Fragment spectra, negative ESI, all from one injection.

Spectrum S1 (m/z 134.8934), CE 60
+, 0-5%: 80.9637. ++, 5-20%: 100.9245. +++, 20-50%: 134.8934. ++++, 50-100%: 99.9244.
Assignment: Likely inorganic or metal-containing ion. (p = 0.80). RT = 12.2 min

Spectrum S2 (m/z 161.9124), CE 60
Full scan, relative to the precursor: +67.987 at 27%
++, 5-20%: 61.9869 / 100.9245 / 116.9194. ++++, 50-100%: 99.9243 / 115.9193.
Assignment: Likely inorganic or metal-containing ion. (p = 0.80). RT = 12.2 min

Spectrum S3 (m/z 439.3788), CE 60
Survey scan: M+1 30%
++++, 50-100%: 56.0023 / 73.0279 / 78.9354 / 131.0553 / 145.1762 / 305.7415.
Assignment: C27H51O4-; most likely C27H52O4 as [M-H]-. No structure assigned. Much of the strong signal is not assigned to this ion. RT = 12.2 min

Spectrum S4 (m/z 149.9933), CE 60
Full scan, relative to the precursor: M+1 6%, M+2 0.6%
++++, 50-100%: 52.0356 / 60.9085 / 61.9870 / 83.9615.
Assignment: Likely inorganic or metal-containing ion. (p = 0.65). RT = 12.2 min

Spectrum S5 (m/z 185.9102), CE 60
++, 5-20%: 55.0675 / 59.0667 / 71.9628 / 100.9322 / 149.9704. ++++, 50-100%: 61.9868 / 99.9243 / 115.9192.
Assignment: Likely inorganic or metal-containing ion. (p = 0.80). RT = 12.2 min

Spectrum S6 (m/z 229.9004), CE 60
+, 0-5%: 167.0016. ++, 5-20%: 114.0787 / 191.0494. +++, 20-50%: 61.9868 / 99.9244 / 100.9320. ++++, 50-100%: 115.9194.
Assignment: Likely inorganic or metal-containing ion. (p = 0.80). RT = 12.2 min

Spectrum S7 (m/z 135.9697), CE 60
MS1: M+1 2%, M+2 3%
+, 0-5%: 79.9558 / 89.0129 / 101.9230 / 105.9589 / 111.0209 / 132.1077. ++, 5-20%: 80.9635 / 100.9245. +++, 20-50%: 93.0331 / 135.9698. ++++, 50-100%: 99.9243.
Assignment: Likely inorganic or metal-containing ion. (p = 0.80). RT = 12.3 min

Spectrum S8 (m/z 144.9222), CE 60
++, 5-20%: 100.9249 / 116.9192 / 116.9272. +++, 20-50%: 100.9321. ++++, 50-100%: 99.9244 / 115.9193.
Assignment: Likely inorganic or metal-containing ion. (p = 0.80). RT = 12.4 min

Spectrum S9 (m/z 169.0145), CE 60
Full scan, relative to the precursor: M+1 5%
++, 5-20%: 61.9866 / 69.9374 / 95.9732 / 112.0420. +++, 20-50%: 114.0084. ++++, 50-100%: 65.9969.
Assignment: The ion is C7H5O5-. This scan alone may not settle the call. RT = 12.4 min

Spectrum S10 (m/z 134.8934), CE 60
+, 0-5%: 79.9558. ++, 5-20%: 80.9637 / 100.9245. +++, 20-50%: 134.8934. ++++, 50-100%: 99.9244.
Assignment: Likely inorganic or metal-containing ion. (p = 0.80). RT = 12.4 min

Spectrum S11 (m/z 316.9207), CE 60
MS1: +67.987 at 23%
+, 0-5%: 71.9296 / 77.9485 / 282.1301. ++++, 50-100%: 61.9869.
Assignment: Tentative composition C7H8ClO6P2S-. Much of the strong signal is not assigned to this ion. RT = 12.4 min

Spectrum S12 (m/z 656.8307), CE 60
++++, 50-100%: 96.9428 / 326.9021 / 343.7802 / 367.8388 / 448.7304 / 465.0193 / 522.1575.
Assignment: Likely inorganic or metal-containing ion. (p = 0.65). RT = 12.4 min

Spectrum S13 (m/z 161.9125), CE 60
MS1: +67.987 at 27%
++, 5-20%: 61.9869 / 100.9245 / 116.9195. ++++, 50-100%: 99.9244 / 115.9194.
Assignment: Likely inorganic or metal-containing ion. (p = 0.80). RT = 12.4 min

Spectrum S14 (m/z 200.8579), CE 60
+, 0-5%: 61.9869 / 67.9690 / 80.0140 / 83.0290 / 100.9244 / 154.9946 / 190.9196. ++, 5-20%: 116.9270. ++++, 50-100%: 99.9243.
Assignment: Likely inorganic or metal-containing ion. (p = 0.80). RT = 12.4 min

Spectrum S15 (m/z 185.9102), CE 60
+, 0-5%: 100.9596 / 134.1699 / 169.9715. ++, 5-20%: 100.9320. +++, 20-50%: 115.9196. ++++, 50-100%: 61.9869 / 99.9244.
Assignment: Likely inorganic or metal-containing ion. (p = 0.80). RT = 12.5 min

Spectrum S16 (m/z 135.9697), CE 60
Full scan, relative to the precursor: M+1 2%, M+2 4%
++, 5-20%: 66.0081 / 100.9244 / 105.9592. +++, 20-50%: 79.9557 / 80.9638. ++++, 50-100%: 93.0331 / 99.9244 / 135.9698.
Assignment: Likely inorganic or metal-containing ion. (p = 0.80). RT = 12.5 min

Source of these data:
Organism or sample type: Rattus norvegicus
Mass spectrometer: Thermo Q Exactive Orbitrap
This injection: dose: 100 mg/kg body weight; material: feces; health: CCl4-induced liver fibrosis; time: 2 weeks; chromatography: Reversed phase; ACQUITY UPLC HSS T3 (100 x 2.1mm, 1.8um); sample source: Sily
Project: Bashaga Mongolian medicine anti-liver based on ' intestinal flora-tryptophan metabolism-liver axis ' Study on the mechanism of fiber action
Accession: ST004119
